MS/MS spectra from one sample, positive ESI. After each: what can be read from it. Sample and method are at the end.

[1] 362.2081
100.0762 = 12 C5H10NO+
116.0710 = 70 C5H10NO2+
120.0811 = 89 C8H10N+
131.0493 = 7 C9H7O+
201.1388 = 11 C13H17N2+
202.1228 = 8 C13H16NO+
230.1178 = 32 C14H16NO2+
247.1442 = 100 C14H19N2O2+
263.1392 = 52 C14H19N2O3+ loss of C5H9NO
345.1818 = 6 C19H25N2O4+ loss of NH3
362.2078 = 12 precursor
Assignment: Tentatively Val-Phe-Pro, CC(C)C(N)C(=O)NC(Cc1ccccc1)C(=O)N1CCCC1C(=O)O or a related isomer (C19H27N3O4, [M+H]+). Eluted at 21 s.

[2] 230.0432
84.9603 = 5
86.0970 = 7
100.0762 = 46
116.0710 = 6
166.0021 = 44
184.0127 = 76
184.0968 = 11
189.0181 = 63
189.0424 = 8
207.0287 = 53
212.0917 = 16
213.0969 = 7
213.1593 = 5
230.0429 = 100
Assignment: Fragments with one fitting formula: 116.0710 C5H10NO2+. Eluted at 21 s.

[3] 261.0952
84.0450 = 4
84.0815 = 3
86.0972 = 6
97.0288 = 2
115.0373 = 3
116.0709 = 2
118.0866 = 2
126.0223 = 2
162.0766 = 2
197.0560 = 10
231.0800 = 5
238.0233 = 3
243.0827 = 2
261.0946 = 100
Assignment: Precursor loses C6H10O4 to 115.0373. Fragments with one fitting formula: 118.0866 C5H12NO2+, 116.0709 C5H10NO2+, 97.0288 C5H5O2+, 84.0815 C5H10N+, 84.0450 C4H6NO+. Commonly read as 84.0815 (lysine or pipecolate immonium), 84.0450 (glutamate or glutamine fragment), though other structures fit. Eluted at 22 s.

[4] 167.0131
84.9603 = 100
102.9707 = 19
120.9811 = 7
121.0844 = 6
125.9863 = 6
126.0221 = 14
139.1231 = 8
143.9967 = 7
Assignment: Likely inorganic or metal-containing ion. Eluted at 22 s.

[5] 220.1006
88.0399 = 100 C3H6NO2+
90.0555 = 34 C3H8NO2+
116.0346 = 6 C4H6NO3+
124.0759 = 5 C7H10NO+ loss of C2H8O2S
162.0584 = 40 C6H12NO2S+ loss of C3H6O
184.0970 = 11 C9H14NO3+ loss of H4S
202.1075 = 17
220.0995 = 5 precursor
Assignment: C9H18NO3S+; most likely C9H17NO3S as [M+H]+. No structure assigned. Class: Carboxylic acids and derivatives. Eluted at 22 s.
Candidates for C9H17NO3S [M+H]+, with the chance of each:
CSCCC(NCCC(C)=O)C(=O)O (in silico): 17%
CC(=O)CC(C)NC(CCS)C(=O)O: 13%
other: 70%

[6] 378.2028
86.0970 = 6 C5H12N+
100.0763 = 12 C5H10NO+
116.0710 = 78 C5H10NO2+
120.0812 = 18 C8H10N+
136.0759 = 100 C8H10NO+
147.0446 = 13 C9H7O2+
215.1395 = 12 C10H19N2O3+
217.1341 = 12 C13H17N2O+
218.1182 = 6 C13H16NO2+
246.1123 = 28 C14H16NO3+
263.1391 = 99 C14H19N2O3+
279.1342 = 46 C14H19N2O4+ loss of C5H9NO
361.1748 = 8
378.2076 = 14 precursor
Assignment: Tentatively Val-Tyr-Pro, CC(C)C(N)C(=O)NC(Cc1ccc(O)cc1)C(=O)N1CCCC1C(=O)O or a related isomer (C19H27N3O5, [M+H]+). Class: Carboxylic acids and derivatives. Eluted at 23 s.
Candidates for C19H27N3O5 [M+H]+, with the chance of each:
Val-Tyr-Pro, CC(C)C(N)C(=O)NC(Cc1ccc(O)cc1)C(=O)N1CCCC1C(=O)O: 13%
NCCCCC(=O)NC(Cc1ccc(O)cc1)C(=O)N1CCCC1C(=O)O (in silico): 11%
Tyr-Val-Pro, CC(C)C(NC(=O)C(N)Cc1ccc(O)cc1)C(=O)N1CCCC1C(=O)O: 7%
other: 69%

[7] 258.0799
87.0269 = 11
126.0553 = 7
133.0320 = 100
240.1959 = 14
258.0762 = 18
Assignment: Fragments with one fitting formula: 126.0553 C6H8NO2+. Tentative formulas, best first: C11H16NO4S+, score 0.44. Eluted at 23 s.

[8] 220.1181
88.0400 = 100 C3H6NO2+
90.0556 = 48 C3H8NO2+
116.0347 = 9 C4H6NO3+
124.0761 = 7 C7H10NO+ loss of C2H8O4
162.0585 = 43
184.0970 = 15 C9H14NO3+ loss of 2 H2O
202.1077 = 25 C9H16NO4+ loss of H2O
220.1183 = 26 precursor
Assignment: Tentatively pantothenic acid, CC(C)(CO)C(O)C(=O)NCCC(=O)O (C9H17NO5, [M+H]+). Class: Organooxygen compounds. Eluted at 23 s.
Candidates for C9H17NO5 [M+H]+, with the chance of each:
pantothenic acid, CC(C)(CO)C(O)C(=O)NCCC(=O)O: 65%
other: 35%

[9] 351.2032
86.0971 = 5 C5H12N+
110.0717 = 20 C5H8N3+
116.0711 = 6 C5H10NO2+
123.0556 = 100 C6H7N2O+
208.1448 = 16 C11H18N3O+
229.1550 = 11 C11H21N2O3+
236.1395 = 51 C12H18N3O2+
351.2029 = 7 precursor
Assignment: C17H27N4O4+; most likely C17H26N4O4 as [M+H]+. No structure assigned. Class: Carboxylic acids and derivatives. Eluted at 24 s.

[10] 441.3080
86.0971 = 31 C5H12N+
114.0917 = 11 C6H12NO+
116.0710 = 73 C5H10NO2+
140.1436 = 8 C9H18N+
167.1549 = 8 C10H19N2+
185.1649 = 17 C10H21N2O+
195.1494 = 100 C11H19N2O+
196.1339 = 19 C11H18NO2+
213.1236 = 18 C10H17N2O3+
213.1600 = 14 C11H21N2O2+
229.1549 = 63 C11H21N2O3+
298.2490 = 30 C16H32N3O2+
326.2440 = 97 C17H32N3O3+
441.3085 = 78 precursor
Assignment: C22H41N4O5+; most likely C22H40N4O5 as [M+H]+. No structure assigned. Eluted at 24 s.

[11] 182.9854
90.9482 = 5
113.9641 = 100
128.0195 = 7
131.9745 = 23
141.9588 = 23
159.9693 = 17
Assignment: Likely inorganic or metal-containing ion. Eluted at 25 s.

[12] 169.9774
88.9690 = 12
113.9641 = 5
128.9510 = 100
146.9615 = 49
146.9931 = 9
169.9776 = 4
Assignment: Likely inorganic or metal-containing ion. Eluted at 27 s.

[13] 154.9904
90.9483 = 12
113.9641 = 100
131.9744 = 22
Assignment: Likely inorganic or metal-containing ion. Eluted at 32 s.

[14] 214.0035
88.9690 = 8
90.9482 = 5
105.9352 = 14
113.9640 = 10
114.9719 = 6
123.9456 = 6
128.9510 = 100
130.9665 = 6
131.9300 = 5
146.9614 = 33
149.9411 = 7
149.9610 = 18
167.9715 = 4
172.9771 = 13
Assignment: Likely inorganic or metal-containing ion. Eluted at 38 s.

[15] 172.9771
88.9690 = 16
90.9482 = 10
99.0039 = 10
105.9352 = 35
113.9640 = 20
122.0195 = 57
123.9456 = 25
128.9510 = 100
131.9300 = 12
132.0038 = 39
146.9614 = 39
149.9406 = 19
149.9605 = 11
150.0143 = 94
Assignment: Likely inorganic or metal-containing ion. Eluted at 40 s.

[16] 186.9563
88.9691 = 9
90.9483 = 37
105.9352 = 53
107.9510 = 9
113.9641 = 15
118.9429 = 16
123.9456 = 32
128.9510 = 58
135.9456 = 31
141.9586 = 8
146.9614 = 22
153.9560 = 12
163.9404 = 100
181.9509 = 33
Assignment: Likely inorganic or metal-containing ion. Eluted at 46 s.

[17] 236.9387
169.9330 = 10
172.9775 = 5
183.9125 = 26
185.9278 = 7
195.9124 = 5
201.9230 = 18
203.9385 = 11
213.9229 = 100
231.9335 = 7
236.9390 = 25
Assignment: Likely inorganic or metal-containing ion. Eluted at 48 s.

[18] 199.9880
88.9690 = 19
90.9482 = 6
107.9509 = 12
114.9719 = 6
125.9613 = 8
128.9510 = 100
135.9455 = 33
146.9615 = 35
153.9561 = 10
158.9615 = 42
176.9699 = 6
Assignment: Likely inorganic or metal-containing ion. Eluted at 51 s.

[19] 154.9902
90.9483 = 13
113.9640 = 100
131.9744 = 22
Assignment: Likely inorganic or metal-containing ion. Eluted at 58 s.

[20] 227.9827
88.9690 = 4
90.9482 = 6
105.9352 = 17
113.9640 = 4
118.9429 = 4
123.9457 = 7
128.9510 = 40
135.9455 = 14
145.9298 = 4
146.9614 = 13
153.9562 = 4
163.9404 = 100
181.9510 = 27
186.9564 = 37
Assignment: Likely inorganic or metal-containing ion. Eluted at 60 s.

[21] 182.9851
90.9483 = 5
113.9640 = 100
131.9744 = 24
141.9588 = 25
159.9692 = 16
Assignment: Likely inorganic or metal-containing ion. Eluted at 61 s.

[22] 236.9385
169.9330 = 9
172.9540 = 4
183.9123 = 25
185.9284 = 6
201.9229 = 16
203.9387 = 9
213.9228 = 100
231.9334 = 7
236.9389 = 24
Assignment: Likely inorganic or metal-containing ion. Eluted at 69 s.

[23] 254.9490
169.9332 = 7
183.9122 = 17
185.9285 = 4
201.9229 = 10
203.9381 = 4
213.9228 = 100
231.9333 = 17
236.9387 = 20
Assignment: Likely inorganic or metal-containing ion. Eluted at 76 s.

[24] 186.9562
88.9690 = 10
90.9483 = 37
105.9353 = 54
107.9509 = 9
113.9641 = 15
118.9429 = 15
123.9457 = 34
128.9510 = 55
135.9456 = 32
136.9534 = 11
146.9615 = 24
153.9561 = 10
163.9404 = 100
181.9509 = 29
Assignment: Likely inorganic or metal-containing ion. Eluted at 77 s.

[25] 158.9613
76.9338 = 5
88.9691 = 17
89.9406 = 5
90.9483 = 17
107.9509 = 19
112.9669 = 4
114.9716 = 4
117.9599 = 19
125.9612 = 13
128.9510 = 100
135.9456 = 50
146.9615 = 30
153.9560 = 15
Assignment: Likely inorganic or metal-containing ion. Eluted at 79 s.

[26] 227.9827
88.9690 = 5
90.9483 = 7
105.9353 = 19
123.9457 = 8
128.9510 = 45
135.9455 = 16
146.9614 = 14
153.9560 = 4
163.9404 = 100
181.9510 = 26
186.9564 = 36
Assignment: Likely inorganic or metal-containing ion. Eluted at 90 s.

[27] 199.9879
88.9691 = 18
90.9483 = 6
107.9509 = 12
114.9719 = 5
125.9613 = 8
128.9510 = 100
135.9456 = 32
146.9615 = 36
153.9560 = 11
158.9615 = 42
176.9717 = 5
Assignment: Likely inorganic or metal-containing ion. Eluted at 92 s.

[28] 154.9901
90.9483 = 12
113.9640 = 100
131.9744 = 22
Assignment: Likely inorganic or metal-containing ion. Eluted at 100 s.

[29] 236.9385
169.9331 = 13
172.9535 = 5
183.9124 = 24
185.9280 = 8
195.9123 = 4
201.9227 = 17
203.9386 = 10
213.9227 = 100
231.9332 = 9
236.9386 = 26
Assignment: Likely inorganic or metal-containing ion. Eluted at 100 s.

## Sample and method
Sample origin: Mus musculus
Instrument: Q Exactive
This injection: extract: methanol-water (4:1); treatment: iron-supplemented diet (0.6% Fe); diet phase: returned to normal diet; method: C18 reverse phase, ESI positive, Q Exactive, microflow; time: day 4; material: feces; health: healthy
Study: 09182020 Mouse diet study microflow
Tags: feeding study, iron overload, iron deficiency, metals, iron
